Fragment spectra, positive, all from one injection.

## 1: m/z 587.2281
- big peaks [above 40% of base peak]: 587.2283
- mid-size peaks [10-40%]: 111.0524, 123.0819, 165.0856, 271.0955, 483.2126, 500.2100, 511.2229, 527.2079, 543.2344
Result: Neutral losses: C2H4O2 to 527.2079. Eluted at 8.3 min.

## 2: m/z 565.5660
- big peaks [above 40% of base peak]: 282.2798 [C18H36NO+], 310.3103 [C20H40NO+]
- mid-size peaks [10-40%]: 143.1037, 254.8253, 283.2876, 299.3066 [C18H39N2O+], 300.3151, 309.3248 [C20H41N2+], 311.3116, 327.3386 [C20H43N2O+]
Result: Tentative composition C36H73N2O2+. Confidence 0.58. Eluted at 10.5 min.
Possible structures for C36H72N2O2 [M+H]+ (probability): N-[2-(hexadecanoylamino)ethyl]octadecanamide, CCCCCCCCCCCCCCCCCC(=O)NCCNC(=O)CCCCCCCCCCCCCCC, p=0.29 | N-[4-(hexadecanoylamino)butyl]hexadecanamide, CCCCCCCCCCCCCCCC(=O)NCCCCNC(=O)CCCCCCCCCCCCCCC, p=0.06 | something else, p=0.65

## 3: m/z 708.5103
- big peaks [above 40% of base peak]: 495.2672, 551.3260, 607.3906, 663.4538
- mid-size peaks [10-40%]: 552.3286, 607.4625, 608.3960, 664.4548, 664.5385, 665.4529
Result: Neutral losses: C2H7N to 663.4538. Candidate ion formulas, none certain: C46H66N3O3+ 0.10. Eluted at 11.1 min.

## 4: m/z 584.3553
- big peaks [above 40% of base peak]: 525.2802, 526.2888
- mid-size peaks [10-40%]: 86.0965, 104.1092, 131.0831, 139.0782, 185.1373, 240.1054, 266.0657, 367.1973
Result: Neutral losses: C3H9N to 525.2802. Fragments with one fitting formula: 86.0965 C5H12N+. Eluted at 6.1 min.

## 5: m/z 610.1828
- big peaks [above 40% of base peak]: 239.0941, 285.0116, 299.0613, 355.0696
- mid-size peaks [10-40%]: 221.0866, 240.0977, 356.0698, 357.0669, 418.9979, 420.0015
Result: Reads as siloxane background ion. This scan alone may not settle the call. Confidence 0.93. Eluted at 10.9 min.

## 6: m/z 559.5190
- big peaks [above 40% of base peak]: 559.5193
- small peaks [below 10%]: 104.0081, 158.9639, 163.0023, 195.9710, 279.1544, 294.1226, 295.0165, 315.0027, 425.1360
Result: The ion is C34H68N2NaO2+. This ion alone may not settle the call. Eluted at 12.2 min.

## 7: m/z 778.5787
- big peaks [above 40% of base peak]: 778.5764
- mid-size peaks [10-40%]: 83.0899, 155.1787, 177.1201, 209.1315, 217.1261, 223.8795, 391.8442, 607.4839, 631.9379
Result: Tentative composition C43H81NNaO9+. This ion alone may not settle the call. Eluted at 10.4 min.

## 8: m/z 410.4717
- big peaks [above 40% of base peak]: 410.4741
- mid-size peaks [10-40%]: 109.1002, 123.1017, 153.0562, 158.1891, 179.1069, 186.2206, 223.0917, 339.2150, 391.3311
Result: Tentative composition C28H60N+. Much of the strong signal is not assigned to this ion. Eluted at 8.4 min.

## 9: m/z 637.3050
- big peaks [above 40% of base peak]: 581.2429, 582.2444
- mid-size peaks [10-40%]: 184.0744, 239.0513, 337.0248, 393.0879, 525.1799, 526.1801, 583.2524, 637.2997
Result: Neutral losses: C4H8 to 581.2429. Eluted at 8.0 min.

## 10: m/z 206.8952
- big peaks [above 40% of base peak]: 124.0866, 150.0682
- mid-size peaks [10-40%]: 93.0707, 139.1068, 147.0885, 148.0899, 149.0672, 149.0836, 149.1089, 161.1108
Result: Tentative composition C5HBrKN2+. Much of the strong signal is not assigned to this ion. Eluted at 11.8 min.

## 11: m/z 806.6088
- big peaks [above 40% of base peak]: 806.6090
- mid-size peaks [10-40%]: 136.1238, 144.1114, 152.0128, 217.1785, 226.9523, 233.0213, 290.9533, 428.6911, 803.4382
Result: Tentative composition C45H85NNaO9+. This ion alone may not settle the call. Eluted at 11.3 min.

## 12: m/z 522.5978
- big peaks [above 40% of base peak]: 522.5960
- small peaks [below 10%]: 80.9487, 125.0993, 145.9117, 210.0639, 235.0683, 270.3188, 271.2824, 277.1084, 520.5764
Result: Tentative composition C36H76N+. Eluted at 10.5 min.

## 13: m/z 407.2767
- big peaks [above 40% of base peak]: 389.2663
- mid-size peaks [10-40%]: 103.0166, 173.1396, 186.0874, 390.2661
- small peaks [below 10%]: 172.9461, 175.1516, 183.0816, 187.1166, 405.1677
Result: Neutral losses: H2O to 389.2663. Eluted at 6.3 min.

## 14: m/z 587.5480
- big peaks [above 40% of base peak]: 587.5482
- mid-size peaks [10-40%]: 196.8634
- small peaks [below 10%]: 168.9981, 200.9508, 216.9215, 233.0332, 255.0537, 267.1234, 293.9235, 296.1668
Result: The ion is C36H72N2NaO2+. This ion alone may not settle the call. Eluted at 10.4 min.

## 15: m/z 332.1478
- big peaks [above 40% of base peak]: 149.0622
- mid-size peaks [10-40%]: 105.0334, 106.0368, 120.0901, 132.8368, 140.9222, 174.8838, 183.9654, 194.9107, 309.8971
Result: Tentative composition C18H22NO5+. This scan alone may not settle the call. Much of the strong signal is not assigned to this ion. Eluted at 13.6 min.

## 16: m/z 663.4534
- big peaks [above 40% of base peak]: 495.2655 [C30H40O4P+], 496.2671, 551.3292 [C34H48O4P+], 607.3888 [C38H56O4P+ loss of C4H8]
- mid-size peaks [10-40%]: 439.2051 [C26H32O4P+], 440.2003, 552.3308, 553.3455 [C34H50O4P+], 608.3936, 663.4519 [precursor]
Result: [M+H]+ of C42H63O4P, probably Tris(2,4-di-tert-butylphenyl)phosphate, CC(C)(C)c1ccc(OP(=O)(Oc2ccc(C(C)(C)C)cc2C(C)(C)C)Oc2ccc(C(C)(C)C)cc2C(C)(C)C)c(C(C)(C)C)c1. Likely class: Organic phosphoric acids and derivatives. Confidence 0.81. Eluted at 11.1 min.
Possible structures for C42H63O4P [M+H]+ (probability): Tris(2,4-di-tert-butylphenyl)phosphate, CC(C)(C)c1ccc(OP(=O)(Oc2ccc(C(C)(C)C)cc2C(C)(C)C)Oc2ccc(C(C)(C)C)cc2C(C)(C)C)c(C(C)(C)C)c1, p=0.81 | something else, p=0.19

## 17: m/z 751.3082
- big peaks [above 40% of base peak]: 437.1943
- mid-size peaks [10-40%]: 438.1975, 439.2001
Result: Candidate ion formulas, none certain: C40H51N2O8S2+ 0.22. Eluted at 5.6 min.

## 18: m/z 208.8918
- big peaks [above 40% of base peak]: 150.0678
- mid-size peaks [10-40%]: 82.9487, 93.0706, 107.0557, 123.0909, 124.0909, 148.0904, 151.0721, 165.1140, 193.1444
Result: No annotation. Eluted at 13.0 min.

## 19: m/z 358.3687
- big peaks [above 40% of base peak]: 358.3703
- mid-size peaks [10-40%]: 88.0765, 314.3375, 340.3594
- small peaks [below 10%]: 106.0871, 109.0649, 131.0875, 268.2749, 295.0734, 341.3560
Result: Tentative composition C22H48NO2+. Eluted at 6.5 min.

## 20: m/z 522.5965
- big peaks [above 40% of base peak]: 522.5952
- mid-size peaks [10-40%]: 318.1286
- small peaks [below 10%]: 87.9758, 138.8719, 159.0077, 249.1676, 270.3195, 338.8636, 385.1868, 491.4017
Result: Tentative composition C36H76N+. Eluted at 11.8 min.

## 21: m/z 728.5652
- big peaks [above 40% of base peak]: 276.2670 [C19H34N+]
- mid-size peaks [10-40%]: 133.0889, 226.9473, 259.2390, 272.2572 [C16H34NO2+], 277.2692, 337.1037, 368.3174 [C22H42NO3+], 530.4919 [C35H64NO2+], 548.5030 [C35H66NO3+]
Result: Likely the lipid HexCer 35:2;O3 (C41H77NO9, [M+H]+). Confidence 0.75. Eluted at 9.6 min.

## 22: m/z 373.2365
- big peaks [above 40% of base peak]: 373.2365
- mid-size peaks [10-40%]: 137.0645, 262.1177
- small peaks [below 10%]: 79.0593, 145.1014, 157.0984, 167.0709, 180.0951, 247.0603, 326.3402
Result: Tentative composition C23H33O4+. Eluted at 6.6 min.

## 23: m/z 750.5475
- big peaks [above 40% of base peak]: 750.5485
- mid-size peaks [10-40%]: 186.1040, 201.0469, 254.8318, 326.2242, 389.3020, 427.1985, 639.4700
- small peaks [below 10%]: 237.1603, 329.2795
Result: Tentative composition C41H77NNaO9+. This ion alone may not settle the call. Eluted at 9.6 min.

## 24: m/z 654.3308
- big peaks [above 40% of base peak]: 581.2418 [C29H43O8P2+ loss of C4H11N], 637.3035 [C33H51O8P2+ loss of NH3]
- mid-size peaks [10-40%]: 295.1140 [C22H15O+], 337.0248, 393.0873 [C15H23O8P2+], 525.1786 [C25H35O8P2+], 582.2446, 583.2521, 638.3041, 639.3093
Result: Tentative composition C33H54NO8P2+. This spectrum alone may not be enough to confirm it. Confidence 0.67. Eluted at 8.0 min.
Possible structures for C33H50O8P2 [M+NH4]+ (probability): CC(C)(C)c1ccc(OP2(=O)OCC3(CO2)COP(=O)(Oc2ccc(C(C)(C)C)cc2C(C)(C)C)OC3)c(C(C)(C)C)c1, p=0.34 | something else, p=0.66

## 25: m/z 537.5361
- big peaks [above 40% of base peak]: 282.2806 [C18H36NO+]
- mid-size peaks [10-40%]: 123.0448 [C7H7O2+], 138.9075, 205.1125, 206.8948, 254.2562, 281.2927, 283.2855, 299.3046 [C18H39N2O+], 337.1071
Result: Tentative composition C34H69N2O2+. Confidence 0.50. Eluted at 12.1 min.
Possible structures for C34H68N2O2 [M+H]+ (probability): N-[2-(hexadecanoylamino)ethyl]hexadecanamide, CCCCCCCCCCCCCCCC(=O)NCCNC(=O)CCCCCCCCCCCCCCC, p=0.29 | something else, p=0.71

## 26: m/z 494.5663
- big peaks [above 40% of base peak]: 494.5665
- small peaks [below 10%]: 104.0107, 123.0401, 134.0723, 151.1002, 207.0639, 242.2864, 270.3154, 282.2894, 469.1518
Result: Tentative composition C34H72N+. Eluted at 10.2 min.

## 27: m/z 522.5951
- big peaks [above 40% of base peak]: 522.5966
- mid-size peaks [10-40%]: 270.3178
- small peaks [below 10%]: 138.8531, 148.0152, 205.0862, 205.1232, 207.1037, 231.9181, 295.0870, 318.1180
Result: Tentative composition C36H76N+. Eluted at 11.3 min.

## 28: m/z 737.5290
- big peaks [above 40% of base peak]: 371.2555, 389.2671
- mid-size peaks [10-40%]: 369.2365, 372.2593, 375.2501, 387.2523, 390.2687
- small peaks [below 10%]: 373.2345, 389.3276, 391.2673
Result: Candidate ion formulas, none certain: C41H73N2O9+ 0.09. Eluted at 7.0 min.

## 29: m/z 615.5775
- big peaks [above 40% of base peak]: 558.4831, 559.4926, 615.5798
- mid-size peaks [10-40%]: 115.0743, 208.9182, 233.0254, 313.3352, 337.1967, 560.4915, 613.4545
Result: Tentative composition C38H76N2NaO2+. This ion alone may not settle the call. Much of the strong signal is not assigned to this ion. Eluted at 10.6 min.

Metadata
Sample origin: Porites
Acquired on: maXis
Study design: Coral (Porites) samples were collected to allow 3D visualization of the coral metabolome.
Material: coral tissue
Data set: 3D Coral Metabolomics
